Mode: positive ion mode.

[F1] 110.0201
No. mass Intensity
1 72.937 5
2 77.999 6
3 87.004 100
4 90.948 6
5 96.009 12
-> Likely magnesium adduct ion: MgC2H4N3O+. Confidence 0.92. tR 14.1 min.

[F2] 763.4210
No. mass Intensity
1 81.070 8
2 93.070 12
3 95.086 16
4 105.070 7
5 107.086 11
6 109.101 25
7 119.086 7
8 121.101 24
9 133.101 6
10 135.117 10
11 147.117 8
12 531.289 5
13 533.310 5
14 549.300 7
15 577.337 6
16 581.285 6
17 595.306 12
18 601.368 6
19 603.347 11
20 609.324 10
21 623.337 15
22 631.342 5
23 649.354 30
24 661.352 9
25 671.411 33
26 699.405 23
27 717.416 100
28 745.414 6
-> Precursor loses CH2O2 to 717.416, CH2O2 + H2O to 699.405. By mass alone: 121.101 C9H13+, 109.101 C8H13+, 107.086 C8H11+, 95.086 C7H11+, 93.070 C7H9+. tR 14.1 min.

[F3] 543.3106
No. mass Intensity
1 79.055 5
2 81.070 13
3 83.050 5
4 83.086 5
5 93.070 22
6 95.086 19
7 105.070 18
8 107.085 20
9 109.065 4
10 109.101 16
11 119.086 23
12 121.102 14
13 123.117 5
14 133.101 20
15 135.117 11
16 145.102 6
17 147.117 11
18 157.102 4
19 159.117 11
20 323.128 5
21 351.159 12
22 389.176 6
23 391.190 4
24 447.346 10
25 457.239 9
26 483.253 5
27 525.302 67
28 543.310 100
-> Precursor loses H2O to 525.302. Best ion formula, uncertain: C35H43O5+. Confidence 0.50. tR 14.1 min.

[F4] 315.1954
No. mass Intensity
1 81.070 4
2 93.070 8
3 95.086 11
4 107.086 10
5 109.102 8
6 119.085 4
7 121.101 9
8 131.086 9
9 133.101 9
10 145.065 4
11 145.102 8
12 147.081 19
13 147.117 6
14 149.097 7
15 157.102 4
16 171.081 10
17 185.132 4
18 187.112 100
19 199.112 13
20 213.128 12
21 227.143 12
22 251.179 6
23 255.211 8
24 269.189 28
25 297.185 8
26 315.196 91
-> Precursor loses CH2O2 to 269.189. Main product ions: 269.189 C19H25O+, 227.143 C16H19O+, 213.128 C15H17O+, 199.112 C14H15O+, 187.112 C13H15O+, 147.081 C10H11O+. Tentatively CC(C)c1ccc2c(c1)C(=O)CC1C(C)(C(=O)O)CCCC21C or a related isomer (C20H26O3, [M+H]+). Likely class: Prenol lipids. Confidence 0.59. tR 14.2 min.
Possible structures for C20H26O3 [M+H]+ (probability): CC(C)c1ccc2c(c1)C(=O)CC1C(C)(C(=O)O)CCCC21C, p=47%; CC(C)c1ccc2c(c1)C(=O)CC1C(C)(OC=O)CCCC21C, p=8%; 12-Oxograndiflorenic acid, C=C1CC23CCC4C(C)(C(=O)O)CCCC4(C)C2=CC(=O)C1C3, p=6%; CC(C)c1ccc2c(c1)CC(=O)C1C(C)(C(=O)O)CCCC21C, p=5%; CC(C)c1ccc2c(c1)C(=O)CC1(C)C(C(=O)O)CCCC21C, p=4%; other, p=30%

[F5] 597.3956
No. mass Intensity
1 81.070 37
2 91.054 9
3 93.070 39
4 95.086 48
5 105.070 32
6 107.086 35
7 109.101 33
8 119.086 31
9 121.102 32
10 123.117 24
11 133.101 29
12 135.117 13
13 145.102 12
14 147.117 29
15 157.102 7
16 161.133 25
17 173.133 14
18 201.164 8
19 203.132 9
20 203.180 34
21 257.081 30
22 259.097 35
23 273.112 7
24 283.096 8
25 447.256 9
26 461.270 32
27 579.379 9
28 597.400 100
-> By mass alone: 109.101 C8H13+, 107.086 C8H11+, 95.086 C7H11+, 93.070 C7H9+, 81.070 C6H9+. Candidate ion formulas, none certain: C40H53O4+, score 0.32; C28H57N2O11+, score 0.21. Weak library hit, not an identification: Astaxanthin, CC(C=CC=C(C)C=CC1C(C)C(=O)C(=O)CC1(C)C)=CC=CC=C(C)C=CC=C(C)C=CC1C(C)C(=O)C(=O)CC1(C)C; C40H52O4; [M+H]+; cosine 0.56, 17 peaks. tR 14.2 min.

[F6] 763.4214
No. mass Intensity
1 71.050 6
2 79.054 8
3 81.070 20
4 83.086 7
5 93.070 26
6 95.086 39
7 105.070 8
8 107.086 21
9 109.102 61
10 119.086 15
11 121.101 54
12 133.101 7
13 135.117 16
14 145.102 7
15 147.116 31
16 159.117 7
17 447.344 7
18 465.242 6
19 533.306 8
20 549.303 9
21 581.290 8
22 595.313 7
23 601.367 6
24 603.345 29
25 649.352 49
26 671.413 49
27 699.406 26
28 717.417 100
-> Precursor loses CH2O2 to 717.417, CH2O2 + H2O to 699.406. By mass alone: 147.116 C11H15+, 121.101 C9H13+, 109.102 C8H13+, 95.086 C7H11+, 93.070 C7H9+. tR 14.3 min.

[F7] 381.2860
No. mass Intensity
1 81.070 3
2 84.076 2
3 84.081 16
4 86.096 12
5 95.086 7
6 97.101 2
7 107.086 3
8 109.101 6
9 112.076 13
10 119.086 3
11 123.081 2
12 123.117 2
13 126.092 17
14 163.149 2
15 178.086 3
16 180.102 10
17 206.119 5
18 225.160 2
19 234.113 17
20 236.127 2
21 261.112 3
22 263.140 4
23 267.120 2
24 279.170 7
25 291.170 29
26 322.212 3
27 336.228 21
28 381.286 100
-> Precursor loses C2H7N to 336.228. Best ion formula, uncertain: C20H37N4O3+. A better scan would help confirm this. Confidence 0.71. tR 14.3 min.
Possible structures for C20H36N4O3 [M+H]+ (probability): CCCCN1C(=O)C(CC(=O)NCCCN(C)C)CC(C(=O)N(C)C)=C1C, p=37%; other, p=63%

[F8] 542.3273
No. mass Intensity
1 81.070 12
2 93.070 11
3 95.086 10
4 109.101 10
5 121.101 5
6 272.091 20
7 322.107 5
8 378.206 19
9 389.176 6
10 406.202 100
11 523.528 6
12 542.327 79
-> By mass alone: 109.101 C8H13+, 95.086 C7H11+, 93.070 C7H9+, 81.070 C6H9+. tR 14.3 min.

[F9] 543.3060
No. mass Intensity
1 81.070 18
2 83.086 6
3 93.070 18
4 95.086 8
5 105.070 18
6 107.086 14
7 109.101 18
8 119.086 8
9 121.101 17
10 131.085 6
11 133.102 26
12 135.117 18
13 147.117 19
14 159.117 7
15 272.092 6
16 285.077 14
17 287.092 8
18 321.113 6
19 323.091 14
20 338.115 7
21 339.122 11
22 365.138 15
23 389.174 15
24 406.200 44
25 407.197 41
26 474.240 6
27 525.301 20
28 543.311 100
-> By mass alone: 147.117 C11H15+, 135.117 C10H15+, 133.102 C10H13+, 105.070 C8H9+, 93.070 C7H9+. tR 14.3 min.

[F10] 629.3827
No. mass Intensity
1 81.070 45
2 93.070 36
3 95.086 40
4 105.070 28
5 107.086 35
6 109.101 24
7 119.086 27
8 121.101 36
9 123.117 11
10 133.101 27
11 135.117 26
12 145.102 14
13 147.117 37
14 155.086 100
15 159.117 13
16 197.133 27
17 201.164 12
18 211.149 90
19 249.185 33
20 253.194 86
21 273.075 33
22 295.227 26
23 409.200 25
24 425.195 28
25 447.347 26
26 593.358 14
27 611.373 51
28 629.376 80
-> Precursor loses H2O to 611.373. By mass alone: 155.086 C12H11+, 147.117 C11H15+, 95.086 C7H11+, 93.070 C7H9+, 81.070 C6H9+. tR 14.3 min.

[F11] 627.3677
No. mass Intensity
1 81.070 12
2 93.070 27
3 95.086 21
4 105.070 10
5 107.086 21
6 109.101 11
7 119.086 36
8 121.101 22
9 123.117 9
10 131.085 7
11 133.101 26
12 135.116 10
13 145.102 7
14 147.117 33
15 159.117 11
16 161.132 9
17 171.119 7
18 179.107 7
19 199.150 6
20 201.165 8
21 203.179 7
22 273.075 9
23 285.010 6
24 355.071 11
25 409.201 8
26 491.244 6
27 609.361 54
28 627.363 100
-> By mass alone: 147.117 C11H15+, 133.101 C10H13+, 121.101 C9H13+, 119.086 C9H11+, 93.070 C7H9+. tR 14.4 min.

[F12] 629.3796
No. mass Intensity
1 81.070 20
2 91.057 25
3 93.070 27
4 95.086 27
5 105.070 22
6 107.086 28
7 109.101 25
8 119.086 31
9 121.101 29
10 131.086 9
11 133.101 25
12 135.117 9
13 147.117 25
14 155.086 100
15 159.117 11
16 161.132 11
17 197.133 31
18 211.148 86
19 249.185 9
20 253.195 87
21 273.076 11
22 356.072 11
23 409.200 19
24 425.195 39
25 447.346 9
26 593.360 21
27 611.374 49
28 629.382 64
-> Precursor loses 2 H2O to 593.360. By mass alone: 155.086 C12H11+, 121.101 C9H13+, 119.086 C9H11+, 107.086 C8H11+, 93.070 C7H9+. Candidate ion formulas, none certain: C35H53N2O8+, score 0.21. tR 14.4 min.

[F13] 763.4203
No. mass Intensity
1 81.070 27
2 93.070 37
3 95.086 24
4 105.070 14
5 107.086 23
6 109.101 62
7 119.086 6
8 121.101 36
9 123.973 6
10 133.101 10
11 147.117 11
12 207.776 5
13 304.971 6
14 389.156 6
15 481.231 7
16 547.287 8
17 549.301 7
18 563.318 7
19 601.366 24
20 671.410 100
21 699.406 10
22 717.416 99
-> Precursor loses CH2O2 to 717.416, CH2O2 + H2O to 699.406, C6H10O5 to 601.366. By mass alone: 121.101 C9H13+, 109.101 C8H13+, 95.086 C7H11+, 93.070 C7H9+, 81.070 C6H9+. tR 14.4 min.

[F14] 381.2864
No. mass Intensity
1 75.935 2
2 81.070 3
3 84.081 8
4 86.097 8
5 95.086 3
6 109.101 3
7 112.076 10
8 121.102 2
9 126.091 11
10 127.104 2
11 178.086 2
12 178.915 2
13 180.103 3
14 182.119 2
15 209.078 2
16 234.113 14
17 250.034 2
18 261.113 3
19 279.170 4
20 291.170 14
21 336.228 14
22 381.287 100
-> Best ion formula, uncertain: C20H37N4O3+. A better scan would help confirm this. Confidence 0.78. tR 14.4 min.

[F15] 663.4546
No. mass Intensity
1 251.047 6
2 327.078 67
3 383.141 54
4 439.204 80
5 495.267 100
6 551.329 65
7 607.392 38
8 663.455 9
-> Precursor loses C4H8 to 607.392. Candidate ion formulas, none certain: C42H64O4P+, score 0.69. Top candidate: [M+H]+ of C42H63O4P. If C42H64O4P+: peaks explained: 495.267 C30H40O4P+, 439.204 C26H32O4P+, 327.078 C18H16O4P+. tR 14.6 min.

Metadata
Source: Solanum lycopersicum
Acquired on: Q Exactive
Method: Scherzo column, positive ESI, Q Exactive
Material: Surface
Extract: moist swab (50% ethanol)
Study: Tomato Endophyte Positive Mode
Tags: Tomato, Endophyte
